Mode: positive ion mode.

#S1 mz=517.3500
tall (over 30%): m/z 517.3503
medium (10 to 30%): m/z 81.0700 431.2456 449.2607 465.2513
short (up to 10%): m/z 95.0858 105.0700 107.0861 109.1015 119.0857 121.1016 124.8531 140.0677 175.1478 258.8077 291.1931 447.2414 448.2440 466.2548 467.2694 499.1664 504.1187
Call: Best ion formula, uncertain: C31H49O6+. This scan alone may not settle the call. RT 5.1 min.

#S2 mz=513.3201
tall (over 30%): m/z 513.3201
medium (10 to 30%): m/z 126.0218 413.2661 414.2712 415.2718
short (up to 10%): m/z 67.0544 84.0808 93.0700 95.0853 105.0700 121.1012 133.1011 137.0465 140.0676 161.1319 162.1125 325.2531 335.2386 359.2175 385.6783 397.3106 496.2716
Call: Small ions: 161.1319 C12H17+, 133.1011 C10H13+, 121.1012 C9H13+, 105.0700 C8H9+, 95.0853 C7H11+, 93.0700 C7H9+, 84.0808 C5H10N+, 67.0544 C5H7+. Commonly read as 84.0808 (lysine or pipecolate immonium), though other structures fit. RT 4.3 min.

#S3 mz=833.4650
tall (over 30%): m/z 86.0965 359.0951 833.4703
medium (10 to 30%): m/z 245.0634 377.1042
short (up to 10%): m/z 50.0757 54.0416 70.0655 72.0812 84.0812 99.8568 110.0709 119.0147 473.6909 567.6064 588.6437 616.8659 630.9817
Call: Small ions: 110.0709 C5H8N3+, 86.0965 C5H12N+, 84.0812 C5H10N+, 72.0812 C4H10N+, 70.0655 C4H8N+. Commonly read as 110.0709 (histidine immonium), 86.0965 (leucine or isoleucine immonium), 84.0812 (lysine or pipecolate immonium), though other structures fit. RT 5.1 min.

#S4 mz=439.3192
tall (over 30%): m/z 81.0701 [C6H9+] 93.0699 [C7H9+] 95.0858 [C7H11+] 105.0700 [C8H9+] 107.0856 [C8H11+] 109.1010 [C8H13+] 119.0856 [C9H11+] 121.1013 [C9H13+] 131.0857 [C10H11+] 145.0288 [C9H5O2+] 145.1015 [C11H13+] 147.1170 [C11H15+] 157.1016 [C12H13+] 159.1171 [C12H15+] 173.1326 [C13H17+] 175.1485 [C13H19+] 177.0547 [C10H9O3+] 355.2641 [C24H35O2+ loss of C5H8O] 387.2533 439.3148
medium (10 to 30%): m/z 135.1164 [C10H15+] 161.1329 [C12H17+]
Call: Best ion formula, uncertain: C29H43O3+. Confidence 0.59. RT 4.5 min.

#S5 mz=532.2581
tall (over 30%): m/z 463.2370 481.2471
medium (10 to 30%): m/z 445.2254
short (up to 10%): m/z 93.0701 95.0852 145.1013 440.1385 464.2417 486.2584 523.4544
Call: Formula candidates: C25H42NO9S+ (83% of fragment height). Assuming C25H42NO9S+: fragment formulas: 463.2370 C22H39O8S+, 445.2254 C22H37O7S+, 95.0852 C7H11+, 93.0701 C7H9+. RT 4.9 min.

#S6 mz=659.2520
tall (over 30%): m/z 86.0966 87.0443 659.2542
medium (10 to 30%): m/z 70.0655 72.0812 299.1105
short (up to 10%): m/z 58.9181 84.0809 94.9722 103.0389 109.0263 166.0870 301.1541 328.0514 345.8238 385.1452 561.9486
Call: Small ions: 166.0870 C9H12NO2+, 103.0389 C4H7O3+, 87.0443 C4H7O2+, 86.0966 C5H12N+, 84.0809 C5H10N+, 72.0812 C4H10N+, 70.0655 C4H8N+. Commonly read as 86.0966 (leucine or isoleucine immonium), 84.0809 (lysine or pipecolate immonium), 70.0655 (proline immonium), though other structures fit. RT 4.2 min.

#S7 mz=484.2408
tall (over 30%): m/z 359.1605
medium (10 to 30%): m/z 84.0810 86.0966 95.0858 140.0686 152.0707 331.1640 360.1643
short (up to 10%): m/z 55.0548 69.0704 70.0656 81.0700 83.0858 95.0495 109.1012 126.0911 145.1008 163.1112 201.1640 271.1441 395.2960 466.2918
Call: Small ions: 109.1012 C8H13+, 95.0858 C7H11+, 86.0966 C5H12N+, 84.0810 C5H10N+, 81.0700 C6H9+, 70.0656 C4H8N+. RT 4.1 min.

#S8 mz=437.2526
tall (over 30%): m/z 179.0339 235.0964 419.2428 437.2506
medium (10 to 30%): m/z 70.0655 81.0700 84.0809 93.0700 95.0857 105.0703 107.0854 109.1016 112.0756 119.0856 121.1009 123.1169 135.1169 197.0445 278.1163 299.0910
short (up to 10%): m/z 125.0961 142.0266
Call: Precursor loses H2O to 419.2428. Small ions: 135.1169 C10H15+, 123.1169 C9H15+, 121.1009 C9H13+, 119.0856 C9H11+, 109.1016 C8H13+, 107.0854 C8H11+, 105.0703 C8H9+, 95.0857 C7H11+, 93.0700 C7H9+, 84.0809 C5H10N+, 81.0700 C6H9+, 70.0655 C4H8N+. Commonly read as 84.0809 (lysine or pipecolate immonium), 70.0655 (proline immonium), though other structures fit. RT 4.2 min.

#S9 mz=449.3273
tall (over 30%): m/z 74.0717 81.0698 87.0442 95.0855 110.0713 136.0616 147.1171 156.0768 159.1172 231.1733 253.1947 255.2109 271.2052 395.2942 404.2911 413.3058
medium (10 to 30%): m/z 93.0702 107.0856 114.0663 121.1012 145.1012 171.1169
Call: Precursor loses 2 H2O to 413.3058. Small ions: 171.1169 C13H15+, 159.1172 C12H15+, 156.0768 C6H10N3O2+, 147.1171 C11H15+, 145.1012 C11H13+, 121.1012 C9H13+, 110.0713 C5H8N3+, 107.0856 C8H11+, 95.0855 C7H11+, 93.0702 C7H9+, 87.0442 C4H7O2+, 81.0698 C6H9+, 74.0717 C2H8N3+. Commonly read as 110.0713 (histidine immonium), though other structures fit. RT 4.0 min.

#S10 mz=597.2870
tall (over 30%): m/z 126.0220 [C2H8NO3S+] 464.2841
medium (10 to 30%): m/z 201.1645 [C15H21+] 208.0633 227.1806 [C17H23+] 462.2707 465.2861 547.2914
short (up to 10%): m/z 67.0546 [C5H7+] 93.0694 [C7H9+] 121.1015 [C9H13+] 161.1333 [C12H17+] 178.8443 185.0497 185.1324 [C14H17+] 199.1483 [C15H19+] 211.1483 [C16H19+] 215.1789 [C16H23+] 225.1659 246.7911 337.2514 575.2887
Call: Likely Taurochenodeoxycholic acid 3-sulfate, CC(CCC(=O)NCCS(=O)(=O)O)C1CCC2C3C(O)CC4CC(OS(=O)(=O)O)CCC4(C)C3CCC12C or a close isomer (C26H45NO9S2, [M+NH4]+). This scan alone may not settle the call. Confidence 0.74. RT 4.9 min.
Ranked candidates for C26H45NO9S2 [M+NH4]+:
Taurochenodeoxycholic acid 3-sulfate, CC(CCC(=O)NCCS(=O)(=O)O)C1CCC2C3C(O)CC4CC(OS(=O)(=O)O)CCC4(C)C3CCC12C, p=32%
Taurochenodeoxycholic acid 7-sulfate, CC(CCC(=O)NCCS(=O)(=O)O)C1CCC2C3C(OS(=O)(=O)O)CC4CC(O)CCC4(C)C3CCC12C, p=6%
taurodeoxycholic acid 3-sulfate, CC(CCC(=O)NCCS(=O)(=O)O)C1CCC2C3CCC4CC(OS(=O)(=O)O)CCC4(C)C3CC(O)C12C, p=5%
not listed, p=57%

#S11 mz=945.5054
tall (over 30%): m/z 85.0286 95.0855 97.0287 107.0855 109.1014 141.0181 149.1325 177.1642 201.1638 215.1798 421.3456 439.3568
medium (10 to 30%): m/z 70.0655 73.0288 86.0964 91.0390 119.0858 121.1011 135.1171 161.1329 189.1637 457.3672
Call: Small ions: 161.1329 C12H17+, 149.1325 C11H17+, 135.1171 C10H15+, 121.1011 C9H13+, 119.0858 C9H11+, 109.1014 C8H13+, 107.0855 C8H11+, 97.0287 C5H5O2+, 95.0855 C7H11+, 91.0390 C3H7O3+, 86.0964 C5H12N+, 85.0286 C4H5O2+, 73.0288 C3H5O2+, 70.0655 C4H8N+. Commonly read as 86.0964 (leucine or isoleucine immonium), 70.0655 (proline immonium), though other structures fit. RT 3.8 min.

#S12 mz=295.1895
tall (over 30%): m/z 81.0701 [C6H9+] 93.0699 [C7H9+] 95.0856 [C7H11+] 107.0856 [C8H11+] 121.1012 [C9H13+] 135.1169 [C10H15+] 137.0598 [C8H9O2+] 277.2162
medium (10 to 30%): m/z 67.0546 [C5H7+] 79.0544 [C6H7+] 83.0858 [C6H11+] 91.0545 [C7H7+] 109.1014 [C8H13+] 133.1012 [C10H13+] 147.1174 [C11H15+] 149.1329 [C11H17+] 151.1119 [C10H15O+] 161.1327 [C12H17+] 163.1114 [C11H15O+] 241.1951 259.2050 277.1803 [C17H25O3+ loss of H2O]
Call: Likely formula C17H26O4 ([M+H]+, ion C17H27O4+). This scan alone may not settle the call. Confidence 0.79. RT 5.0 min.
Ranked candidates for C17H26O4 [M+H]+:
O=C(O)CCCCCCCCCCc1cc(O)cc(O)c1 (in silico), p=14%
11-(3,4-dihydroxyphenyl)undecanoic acid, O=C(O)CCCCCCCCCCc1ccc(O)c(O)c1, p=7%
not listed, p=79%

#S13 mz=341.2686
tall (over 30%): m/z 109.0649 [C7H9O+] 322.2388
medium (10 to 30%): m/z 81.0702 [C6H9+] 83.0858 [C6H11+] 93.0699 [C7H9+] 95.0494 [C6H7O+] 95.0856 [C7H11+] 109.1013 [C8H13+] 121.1012 [C9H13+] 323.2403
short (up to 10%): m/z 55.0549 [C4H7+] 57.0704 [C4H9+] 67.0546 [C5H7+] 69.0701 [C5H9+] 107.0854 [C8H11+] 111.0803 [C7H11O+] 123.1171 [C9H15+] 133.1011 [C10H13+] 135.0807 [C9H11O+] 137.0965 [C9H13O+] 143.0704 [C7H11O3+] 149.1329 [C11H17+]
Call: Likely formula C20H36O4 ([M+H]+, ion C20H37O4+). Confidence 0.70. RT 4.9 min.

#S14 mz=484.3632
tall (over 30%): m/z 81.0701 [C6H9+] 109.0650 [C7H9O+] 413.3061 [C27H41O3+ loss of H9NO3]
medium (10 to 30%): m/z 75.0267 93.0699 [C7H9+] 95.0495 [C6H7O+] 95.0859 [C7H11+] 105.0701 [C8H9+] 107.0859 [C8H11+] 109.1012 [C8H13+] 121.1014 [C9H13+] 133.1015 [C10H13+] 135.1171 [C10H15+] 145.1015 [C11H13+] 147.1172 [C11H15+] 159.1175 [C12H15+] 161.1326 [C12H17+] 209.1905 [C14H25O+] 255.2109 [C19H27+] 305.2473 [C20H33O2+] 395.2946 [C27H39O2+ loss of H11NO4] 431.3218
Call: [M+NH4]+ of C27H46O6; a weak lead is CCC1C(O)C2C(CC(O)C3(C)C(C(C)CC(CO)C(=O)O)CCC23)C2(C)CCC(O)CC12 or something close to it. Likely class: Steroids and steroid derivatives. Confidence 0.50. RT 4.6 min.
Ranked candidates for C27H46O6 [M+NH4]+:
CCC1C(O)C2C(CC(O)C3(C)C(C(C)CC(CO)C(=O)O)CCC23)C2(C)CCC(O)CC12, p=33%
not listed, p=67%

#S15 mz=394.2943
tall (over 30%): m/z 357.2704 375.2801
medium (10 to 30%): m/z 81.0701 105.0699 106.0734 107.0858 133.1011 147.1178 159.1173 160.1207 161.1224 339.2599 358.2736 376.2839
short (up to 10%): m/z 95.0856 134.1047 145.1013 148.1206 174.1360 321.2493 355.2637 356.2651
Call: Small ions: 159.1173 C12H15+, 147.1178 C11H15+, 145.1013 C11H13+, 133.1011 C10H13+, 107.0858 C8H11+, 105.0699 C8H9+, 95.0856 C7H11+, 81.0701 C6H9+. RT 4.7 min.

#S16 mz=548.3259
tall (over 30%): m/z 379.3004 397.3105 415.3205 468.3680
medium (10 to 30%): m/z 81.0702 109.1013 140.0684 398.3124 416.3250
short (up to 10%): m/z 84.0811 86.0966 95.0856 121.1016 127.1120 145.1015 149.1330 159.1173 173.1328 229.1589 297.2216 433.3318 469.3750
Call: Best ion formula, uncertain: C27H50NO8S+. RT 4.3 min.

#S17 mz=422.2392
tall (over 30%): m/z 74.0715 95.0854 [C7H11+] 101.0598 [C5H9O2+] 369.2430
medium (10 to 30%): m/z 81.0701 [C6H9+] 83.0493 [C5H7O+] 93.0698 [C7H9+] 105.0698 [C8H9+] 107.0854 [C8H11+] 109.0648 [C7H9O+] 121.1012 [C9H13+] 135.1173 [C10H15+] 137.0597 [C8H9O2+] 145.1021 [C11H13+] 147.1173 [C11H15+] 341.2697 351.2328
short (up to 10%): m/z 84.0809 86.0964 157.1012 [C12H13+] 161.1323 [C12H17+] 219.0660 [C12H11O4+]
Call: Best ion formula, uncertain: C19H36NO9+. RT 4.0 min.

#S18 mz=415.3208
tall (over 30%): m/z 95.0855 [C7H11+] 105.0698 [C8H9+] 118.0862 147.1170 [C11H15+] 161.1322 [C12H17+] 255.2108 [C19H27+] 397.3104 [C27H41O2+ loss of H2O]
medium (10 to 30%): m/z 81.0701 [C6H9+] 93.0703 [C7H9+] 97.1014 [C7H13+] 107.0857 [C8H11+] 109.1011 [C8H13+] 119.0857 [C9H11+] 121.1012 [C9H13+] 133.1014 [C10H13+] 135.1170 [C10H15+] 145.1012 [C11H13+] 159.1168 [C12H15+] 213.1643 [C16H21+] 253.1963 [C19H25+] 357.2784 [C24H37O2+ loss of C3H6O] 415.3204 [C27H43O3+ precursor]
Call: Likely trihydroxycholestanoic acid, CC(CCCC(C)C1CCC2C3C(O)CC4CC(O)CCC4(C)C3CC(O)C12C)C(=O)O or a close isomer (C27H46O5, [M+H-2H2O]+). Likely class: Steroids and steroid derivatives. Confidence 0.81. RT 5.1 min.
Ranked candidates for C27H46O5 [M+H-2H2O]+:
trihydroxycholestanoic acid, CC(CCCC(C)C1CCC2C3C(O)CC4CC(O)CCC4(C)C3CC(O)C12C)C(=O)O, p=17%
CC(CCCC(C)C1CC(O)C2C3C(O)CC4CC(O)CCC4(C)C3CCC12C)C(=O)O, p=6%
CCC1C(O)C2C(CC(O)C3(C)C(C(C)CC(C)C(=O)O)CCC23)C2(C)CCC(O)CC12, p=4%
not listed, p=73%

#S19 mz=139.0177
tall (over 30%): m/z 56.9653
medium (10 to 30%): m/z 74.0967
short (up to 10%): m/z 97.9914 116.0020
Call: Reads as inorganic or metal-containing ion. Confidence 0.80. RT 4.3 min.

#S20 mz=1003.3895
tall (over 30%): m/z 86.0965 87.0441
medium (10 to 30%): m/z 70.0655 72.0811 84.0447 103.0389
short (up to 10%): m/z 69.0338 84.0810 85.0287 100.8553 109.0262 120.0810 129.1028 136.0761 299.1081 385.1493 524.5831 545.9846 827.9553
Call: Small ions: 136.0761 C8H10NO+, 129.1028 C6H13N2O+, 103.0389 C4H7O3+, 87.0441 C4H7O2+, 86.0965 C5H12N+, 85.0287 C4H5O2+, 84.0810 C5H10N+, 84.0447 C4H6NO+, 72.0811 C4H10N+, 70.0655 C4H8N+. Commonly read as 86.0965 (leucine or isoleucine immonium), though other structures fit. RT 5.1 min.

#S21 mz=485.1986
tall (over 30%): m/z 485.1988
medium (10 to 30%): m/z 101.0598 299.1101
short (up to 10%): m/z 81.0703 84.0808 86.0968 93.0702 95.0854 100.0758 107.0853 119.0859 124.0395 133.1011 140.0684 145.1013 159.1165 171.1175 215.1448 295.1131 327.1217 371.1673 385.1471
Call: Small ions: 171.1175 C13H15+, 159.1165 C12H15+, 145.1013 C11H13+, 133.1011 C10H13+, 124.0395 C6H6NO2+, 119.0859 C9H11+, 107.0853 C8H11+, 101.0598 C5H9O2+, 100.0758 C5H10NO+, 95.0854 C7H11+, 93.0702 C7H9+, 86.0968 C5H12N+, 84.0808 C5H10N+, 81.0703 C6H9+. Commonly read as 86.0968 (leucine or isoleucine immonium), 84.0808 (lysine or pipecolate immonium), though other structures fit. RT 4.4 min.

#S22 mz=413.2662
tall (over 30%): m/z 413.2655 [C24H38NaO4+ precursor]
medium (10 to 30%): m/z 81.0700 [C6H9+]
short (up to 10%): m/z 67.0546 [C5H7+] 69.0703 [C5H9+] 83.0856 [C6H11+] 91.0543 [C7H7+] 93.0698 [C7H9+] 95.0857 [C7H11+] 105.0696 [C8H9+] 107.0487 [C7H7O+] 107.0853 [C8H11+] 109.1009 [C8H13+] 119.0857 [C9H11+] 121.1009 [C9H13+] 131.0854 [C10H11+] 133.1009 [C10H13+] 145.1007 [C11H13+] 147.1160 [C11H15+] 159.1169 [C12H15+] 161.1325 [C12H17+] 271.2256 [C16H31O3+] 395.2944
Call: Best ion formula, uncertain: C24H38NaO4+. This scan alone may not settle the call. Confidence 0.86. RT 5.1 min.
Ranked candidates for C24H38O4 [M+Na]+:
Apocholic acid, CC(CCC(=O)O)C1CCC2=C3CCC4CC(O)CCC4(C)C3CC(O)C21C, p=8%
CC(CCC(=O)O)C1CCC2C3CC(=O)C4CC(O)CCC4(C)C3CCC12C, p=7%
3beta,19-Dihydroxychol-5-en-24-oic Acid, CC(CCC(=O)O)C1CCC2C3CC=C4CC(O)CCC4(CO)C3CCC12C, p=4%
not listed, p=81%
